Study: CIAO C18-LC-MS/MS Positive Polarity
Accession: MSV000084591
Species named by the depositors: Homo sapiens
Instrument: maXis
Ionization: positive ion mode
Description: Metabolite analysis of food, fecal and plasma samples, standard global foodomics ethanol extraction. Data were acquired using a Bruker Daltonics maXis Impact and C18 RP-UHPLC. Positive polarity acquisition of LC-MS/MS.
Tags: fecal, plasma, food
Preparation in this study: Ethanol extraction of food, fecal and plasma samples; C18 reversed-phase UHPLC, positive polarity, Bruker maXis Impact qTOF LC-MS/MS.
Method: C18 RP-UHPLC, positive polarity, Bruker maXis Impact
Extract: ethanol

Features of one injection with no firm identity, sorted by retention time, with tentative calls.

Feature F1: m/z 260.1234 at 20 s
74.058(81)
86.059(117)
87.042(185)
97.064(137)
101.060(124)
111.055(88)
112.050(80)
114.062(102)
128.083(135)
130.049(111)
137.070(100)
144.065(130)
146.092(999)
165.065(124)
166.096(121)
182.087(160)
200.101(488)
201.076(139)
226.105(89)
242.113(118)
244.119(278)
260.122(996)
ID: Precursor loses C2H4O2 to 200.101. Tentative formulas, best first: C10H18N3O5+, score 0.78. Top candidate: [M+H]+ of C10H17N3O5. Under C10H18N3O5+: main product ions: 200.101 C8H14N3O3+, 166.096 C8H12N3O+, 165.065 C8H9N2O2+, 146.092 C5H12N3O2+, 144.065 C6H10NO3+, 130.049 C5H8NO3+, 112.050 C4H6N3O+, 111.055 C5H7N2O+, 97.064 C6H9O+, 86.059 C4H8NO+. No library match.

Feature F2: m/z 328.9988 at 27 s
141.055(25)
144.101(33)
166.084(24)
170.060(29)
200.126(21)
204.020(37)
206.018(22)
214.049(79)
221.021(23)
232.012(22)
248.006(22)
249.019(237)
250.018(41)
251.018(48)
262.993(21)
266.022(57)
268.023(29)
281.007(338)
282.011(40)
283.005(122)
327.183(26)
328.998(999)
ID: Tentative formulas, best first: C12H10ClN2O5S+, score 0.09. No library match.

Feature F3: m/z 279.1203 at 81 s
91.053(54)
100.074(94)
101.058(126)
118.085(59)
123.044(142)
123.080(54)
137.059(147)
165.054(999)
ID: Fragments with one fitting formula: 91.053 C7H7+. No formula scored well. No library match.

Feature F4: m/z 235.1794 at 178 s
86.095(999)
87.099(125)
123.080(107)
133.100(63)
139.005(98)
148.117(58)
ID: Fragments with one fitting formula: 133.100 C10H13+, 86.095 C5H12N+. Possible markers: 86.095 (leucine or isoleucine immonium). Tentative formulas, best first: C14H23N2O+, score 0.17. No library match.

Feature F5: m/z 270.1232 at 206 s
81.068(17)
108.081(48)
109.064(18) "C7H9O+"
123.067(17)
124.075(17) "C7H10NO+"
135.054(73) "C7H7N2O+"
136.074(375) "C8H10NO+"
137.079(54)
138.087(16)
147.053(116) "C8H7N2O+"
148.059(38)
154.085(59) "C8H12NO2+"
172.059(20)
175.046(17)
176.044(36) "C8H6N3O2+ (loss of C7H10)"
187.088(21)
211.093(20)
225.104(24)
242.130(24)
252.114(21)
255.100(71)
270.123(999) "C15H16N3O2+ precursor"
ID: Ion C15H16N3O2+, likely [M+H]+ of C15H15N3O2; structure open. This scan alone may not settle the call.

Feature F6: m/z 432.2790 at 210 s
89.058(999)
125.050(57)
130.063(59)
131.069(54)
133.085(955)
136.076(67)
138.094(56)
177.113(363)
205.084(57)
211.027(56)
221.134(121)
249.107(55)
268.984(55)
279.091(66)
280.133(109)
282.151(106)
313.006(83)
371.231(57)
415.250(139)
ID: Precursor loses NH3 to 415.250. Fragments with one fitting formula: 133.085 C6H13O3+. Possible markers: 133.085 (polyethylene glycol unit). No formula scored well. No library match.

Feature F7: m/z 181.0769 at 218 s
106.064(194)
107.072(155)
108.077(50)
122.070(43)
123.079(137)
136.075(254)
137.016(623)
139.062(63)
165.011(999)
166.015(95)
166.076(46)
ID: Fragments with one fitting formula: 106.064 C7H8N+. No formula scored well. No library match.

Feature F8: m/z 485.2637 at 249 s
123.039(65)
166.089(64)
170.094(213) "C12H12N+"
178.122(186) "C11H16NO+"
189.053(91) "C11H9O3+"
200.142(95) "C14H18N+"
204.134(127)
209.076(120)
226.158(395) "C16H20N+"
227.164(77)
232.096(332)
244.168(999) "C16H22NO+"
245.171(124)
250.104(110) "C13H16NO4+"
251.120(86)
253.144(82)
262.175(68)
267.125(87)
281.132(66)
325.160(75)
393.179(152)
485.266(187) "C27H37N2O6+ precursor"
ID: Ion C27H37N2O6+, likely [M+H]+ of C27H36N2O6; structure open.

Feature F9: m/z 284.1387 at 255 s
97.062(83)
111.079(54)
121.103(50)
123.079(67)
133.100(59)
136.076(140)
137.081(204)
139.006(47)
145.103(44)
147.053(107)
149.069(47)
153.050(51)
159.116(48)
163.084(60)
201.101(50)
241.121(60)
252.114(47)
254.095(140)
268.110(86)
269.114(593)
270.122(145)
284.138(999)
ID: Ion C16H18N3O2+, likely [M+H]+ of C16H17N3O2; structure open.

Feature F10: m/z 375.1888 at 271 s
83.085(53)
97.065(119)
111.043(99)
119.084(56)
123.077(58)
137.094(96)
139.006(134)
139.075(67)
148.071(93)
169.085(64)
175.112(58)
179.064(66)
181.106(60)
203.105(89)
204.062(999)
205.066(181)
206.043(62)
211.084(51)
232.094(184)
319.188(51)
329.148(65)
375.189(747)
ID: Fragments with one fitting formula: 169.085 C9H13O3+, 83.085 C6H11+. No formula scored well. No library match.

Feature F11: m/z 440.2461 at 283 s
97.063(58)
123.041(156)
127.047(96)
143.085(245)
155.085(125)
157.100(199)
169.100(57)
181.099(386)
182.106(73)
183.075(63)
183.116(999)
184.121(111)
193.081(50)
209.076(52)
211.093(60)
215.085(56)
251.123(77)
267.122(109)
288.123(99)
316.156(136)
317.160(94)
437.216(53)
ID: Fragments with one fitting formula: 169.100 C13H13+, 157.100 C12H13+, 155.085 C12H11+. No formula scored well. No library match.

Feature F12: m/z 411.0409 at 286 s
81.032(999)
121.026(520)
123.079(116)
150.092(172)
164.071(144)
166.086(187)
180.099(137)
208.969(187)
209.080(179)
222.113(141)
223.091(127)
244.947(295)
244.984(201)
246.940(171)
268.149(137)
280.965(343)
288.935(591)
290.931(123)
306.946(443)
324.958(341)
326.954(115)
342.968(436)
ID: Likely inorganic or metal-containing ion. This scan alone may not settle the call.

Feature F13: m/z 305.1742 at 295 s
117.069(193) "C9H9+"
128.061(164) "C10H8+•"
129.068(366) "C10H9+"
141.069(620) "C11H9+"
142.075(149)
143.085(797) "C11H11+"
155.085(840) "C12H11+"
157.100(817) "C12H13+"
167.085(403) "C13H11+"
168.090(138)
169.099(164) "C13H13+"
181.100(515)
183.116(946) "C14H15+"
199.147(254) "C15H19+"
201.126(999) "C14H17O+"
202.130(146)
207.115(140) "C16H15+ (loss of C2H10O4)"
209.096(240)
209.132(924) "C16H17+ (loss of C2H8O4)"
210.135(142)
233.132(351)
251.142(143)
ID: Ion C18H25O4+, likely [M+H]+ of C18H24O4; structure open.

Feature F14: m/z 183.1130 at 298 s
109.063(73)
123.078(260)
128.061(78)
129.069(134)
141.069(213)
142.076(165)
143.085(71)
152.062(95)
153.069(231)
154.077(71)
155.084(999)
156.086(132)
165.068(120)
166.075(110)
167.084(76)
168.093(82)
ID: No formula scored well. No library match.

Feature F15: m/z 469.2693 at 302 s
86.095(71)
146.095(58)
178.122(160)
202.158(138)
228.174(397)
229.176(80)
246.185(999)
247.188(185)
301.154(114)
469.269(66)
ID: Ion C27H37N2O5+, likely [M+H]+ of C27H36N2O5; structure open.
